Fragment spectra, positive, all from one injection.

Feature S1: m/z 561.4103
(116.0585,54), (133.0997,68), (149.0972,64), (149.1337,74), (159.0790,56) C11H11O+, (165.1279,57) C11H17O+, (182.1262,89), (189.1592,65), (217.0909,103), (217.1198,250) C12H18NaO2+, (233.0712,72), (249.1121,120) C14H17O4+, (255.2130,63), (277.1458,181), (278.1380,72), (279.1534,54), (280.1569,72), (282.2747,87), (283.2558,89), (303.1916,60) C17H28NaO3+, (305.0596,79), (305.1708,1000) C16H26NaO4+, (306.1799,202), (315.2244,67), (345.2721,61), (350.3457,55), (447.2753,80), (455.2924,77), (474.3653,56), (495.0304,75), (496.3163,79), (503.3274,78), (558.3981,79), (559.4001,176), (559.5135,80), (561.4128,448) C32H58NaO6+ precursor
Result: Best ion formula, uncertain: C32H58NaO6+. Confidence 0.60. Elutes at 619 s.

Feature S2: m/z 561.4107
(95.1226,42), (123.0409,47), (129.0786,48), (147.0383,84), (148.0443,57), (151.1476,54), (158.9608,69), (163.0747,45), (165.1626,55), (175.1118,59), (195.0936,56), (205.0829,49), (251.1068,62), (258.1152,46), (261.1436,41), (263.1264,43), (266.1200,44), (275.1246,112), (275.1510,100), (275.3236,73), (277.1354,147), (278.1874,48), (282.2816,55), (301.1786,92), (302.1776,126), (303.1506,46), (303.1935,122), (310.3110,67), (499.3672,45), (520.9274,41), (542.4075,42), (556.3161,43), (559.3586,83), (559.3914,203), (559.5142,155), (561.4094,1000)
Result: Fragments with one fitting formula: 165.1626 C12H21+, 151.1476 C11H19+. Formula: undetermined. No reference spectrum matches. Elutes at 630 s.

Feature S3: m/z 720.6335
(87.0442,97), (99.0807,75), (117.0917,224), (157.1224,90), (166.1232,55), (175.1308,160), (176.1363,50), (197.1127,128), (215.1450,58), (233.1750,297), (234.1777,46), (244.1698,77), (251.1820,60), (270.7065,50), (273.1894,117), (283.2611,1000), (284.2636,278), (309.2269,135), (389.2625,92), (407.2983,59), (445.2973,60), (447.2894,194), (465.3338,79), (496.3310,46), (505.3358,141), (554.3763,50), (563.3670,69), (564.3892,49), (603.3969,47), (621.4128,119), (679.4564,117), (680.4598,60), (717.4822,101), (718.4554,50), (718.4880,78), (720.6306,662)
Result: Fragments with one fitting formula: 157.1224 C9H17O2+, 99.0807 C6H11O+, 87.0442 C4H7O2+. Formula: undetermined. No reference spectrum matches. Elutes at 626 s.

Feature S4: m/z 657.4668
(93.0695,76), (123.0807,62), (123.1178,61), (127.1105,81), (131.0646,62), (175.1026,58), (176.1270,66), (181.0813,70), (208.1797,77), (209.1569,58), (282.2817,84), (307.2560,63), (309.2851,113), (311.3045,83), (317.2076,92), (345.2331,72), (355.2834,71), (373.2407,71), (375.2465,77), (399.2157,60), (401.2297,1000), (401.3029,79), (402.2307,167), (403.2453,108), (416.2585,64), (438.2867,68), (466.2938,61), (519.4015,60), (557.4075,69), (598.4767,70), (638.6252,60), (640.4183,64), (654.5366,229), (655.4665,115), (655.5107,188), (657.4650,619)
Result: Fragments with one fitting formula: 123.0807 C8H11O+, 93.0695 C7H9+. Formula: undetermined. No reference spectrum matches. Elutes at 638 s.

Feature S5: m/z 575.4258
(317.1699,245) C17H26NaO4+, (318.1733,81), (319.1855,1000) C17H28NaO4+, (320.1865,125), (337.0966,123), (365.1318,73), (517.3842,48) C30H54NaO5+ (loss of C3H6O), (573.4107,65), (575.4219,334) C33H60NaO6+ precursor
Result: Best ion formula, uncertain: C33H60NaO6+. Confidence 0.54. Elutes at 619 s.

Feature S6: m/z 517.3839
(233.1138,1000) C12H18NaO3+, (234.1177,139), (235.1273,143), (251.1245,44) C12H20NaO4+, (261.1451,47) C14H22NaO3+, (517.3835,207) C30H54NaO5+ precursor
Result: Likely formula C30H54O5 ([M+Na]+, ion C30H54NaO5+). Confidence 0.87. Elutes at 619 s.

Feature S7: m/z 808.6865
(283.2617,1000) C18H35O2+, (284.2668,134), (808.6852,193) C45H94NO10+ precursor
Result: [M+NH4]+ of C45H90O10; a weak lead is CCCCCCCCCCCCCCCC(=O)OCCOCCOCCOCCOCCOCCOCCOCCOCCCCCCCCCCCCC or something close to it. A better scan would help confirm this. Confidence 0.70. Elutes at 622 s.
Ranked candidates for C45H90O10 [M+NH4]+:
CCCCCCCCCCCCCCCC(=O)OCCOCCOCCOCCOCCOCCOCCOCCOCCCCCCCCCCCCC: 0.70
other: 0.30

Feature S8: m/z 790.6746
(87.0471,55), (125.0986,49), (159.1179,48), (183.1027,45), (185.1510,68), (209.1173,46) C12H17O3+, (261.2389,80), (265.2086,44), (271.2641,46), (291.2302,61) C19H31O2+, (293.1344,45), (307.2648,41), (309.2769,1000) C20H37O2+, (310.2775,271), (311.2944,241) C20H39O2+, (315.2860,92), (337.1010,45), (338.1096,70), (343.1862,47), (365.1363,319), (366.1343,103), (377.2334,52), (389.2024,52), (445.2260,42), (477.3693,63), (663.8845,43), (728.5079,41), (775.5659,40), (786.6082,44), (787.5318,327), (788.5406,165)
Result: Best ion formula, uncertain: C45H92NO9+. A better scan would help confirm this. Confidence 0.70. Elutes at 613 s.

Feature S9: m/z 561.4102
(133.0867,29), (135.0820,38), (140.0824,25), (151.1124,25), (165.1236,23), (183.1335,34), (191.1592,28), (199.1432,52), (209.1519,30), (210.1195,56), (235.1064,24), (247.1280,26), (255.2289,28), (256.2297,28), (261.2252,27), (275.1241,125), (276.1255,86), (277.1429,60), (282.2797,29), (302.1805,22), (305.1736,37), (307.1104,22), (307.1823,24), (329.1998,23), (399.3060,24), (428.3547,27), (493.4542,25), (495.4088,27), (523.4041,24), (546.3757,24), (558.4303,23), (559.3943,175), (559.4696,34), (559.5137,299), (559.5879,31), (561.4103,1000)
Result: Best ion formula, uncertain: C34H57O6+. A better scan would help confirm this. Elutes at 634 s.

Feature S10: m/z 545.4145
(261.1453,1000) C14H22NaO3+, (262.1501,145), (545.4143,239) C32H58NaO5+ precursor
Result: Likely formula C32H58O5 ([M+Na]+, ion C32H58NaO5+). Confidence 0.84. Elutes at 627 s.
Ranked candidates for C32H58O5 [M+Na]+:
CCCCCCCCCCCCCCCCCC(=O)OC1CCC(C)C23OC(C)C(CC(O)C12C)C3O (in silico): 0.04
CCCCCCCCCCCCCCCCCC(=O)OC1CCC(O)C2CC(=O)OC(C)CCCCC12 (in silico): 0.03
CCCCCCCCCCCCCCCCCOC1OC2OC3(C)CCC4C(C)CCC(C1C)C24OO3 (in silico): 0.03
other: 0.90

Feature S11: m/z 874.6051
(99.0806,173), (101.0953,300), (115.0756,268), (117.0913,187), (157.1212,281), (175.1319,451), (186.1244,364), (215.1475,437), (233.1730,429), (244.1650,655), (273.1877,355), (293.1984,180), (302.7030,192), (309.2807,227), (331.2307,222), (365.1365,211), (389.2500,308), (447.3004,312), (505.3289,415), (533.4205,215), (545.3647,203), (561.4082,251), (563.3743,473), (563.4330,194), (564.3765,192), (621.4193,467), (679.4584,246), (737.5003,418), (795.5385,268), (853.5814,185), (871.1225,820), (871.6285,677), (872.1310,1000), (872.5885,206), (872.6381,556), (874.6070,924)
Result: Fragments with one fitting formula: 117.0913 C6H13O2+, 115.0756 C6H11O2+, 99.0806 C6H11O+. Formula: undetermined. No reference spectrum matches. Elutes at 641 s.

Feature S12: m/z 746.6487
(115.0741,43) C6H11O2+, (148.1173,41), (158.9660,44), (163.0760,41), (185.8696,42), (226.9520,43), (229.1948,55) C17H25+, (271.1666,53), (283.2720,55), (291.2313,50) C19H31O2+, (309.2771,1000) C20H37O2+, (310.2842,145), (311.2881,217), (312.2941,81), (327.1870,42), (353.2255,44), (354.3027,50), (403.2409,48), (419.2342,40), (489.2815,50), (561.4198,40), (743.5326,87), (743.6140,70), (744.5598,45), (744.5875,61)
Result: Best ion formula, uncertain: C43H88NO8+. This ion alone may not settle the call. Confidence 0.71. Elutes at 632 s.

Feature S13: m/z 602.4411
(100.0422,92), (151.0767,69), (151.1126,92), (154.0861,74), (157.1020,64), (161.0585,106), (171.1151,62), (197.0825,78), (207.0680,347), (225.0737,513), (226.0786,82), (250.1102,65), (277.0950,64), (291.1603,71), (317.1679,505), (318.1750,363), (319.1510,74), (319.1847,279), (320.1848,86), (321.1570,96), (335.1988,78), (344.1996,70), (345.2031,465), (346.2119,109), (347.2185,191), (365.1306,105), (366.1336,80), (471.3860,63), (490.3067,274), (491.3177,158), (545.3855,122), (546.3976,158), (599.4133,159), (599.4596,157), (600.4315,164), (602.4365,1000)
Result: Fragments with one fitting formula: 154.0861 C8H12NO2+. Formula: undetermined. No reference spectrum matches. Elutes at 616 s.

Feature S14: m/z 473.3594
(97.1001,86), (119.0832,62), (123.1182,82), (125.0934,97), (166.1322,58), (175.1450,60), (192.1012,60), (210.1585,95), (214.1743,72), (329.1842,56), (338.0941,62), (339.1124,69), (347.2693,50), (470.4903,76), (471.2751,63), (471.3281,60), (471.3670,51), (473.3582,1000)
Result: Best ion formula, uncertain: C28H50NaO4+. This ion alone may not settle the call. Elutes at 620 s.

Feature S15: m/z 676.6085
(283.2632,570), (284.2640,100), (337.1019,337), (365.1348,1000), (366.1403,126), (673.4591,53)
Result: Best ion formula, uncertain: C39H82NO7+. Elutes at 636 s.

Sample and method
Source: Homo sapiens
Mass spectrometer: maXis
Study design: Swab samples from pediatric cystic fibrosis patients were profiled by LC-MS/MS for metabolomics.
Method: maXis LC-MS/MS
Clinical group: pediatric cystic fibrosis
Project: Pediatric CF samples
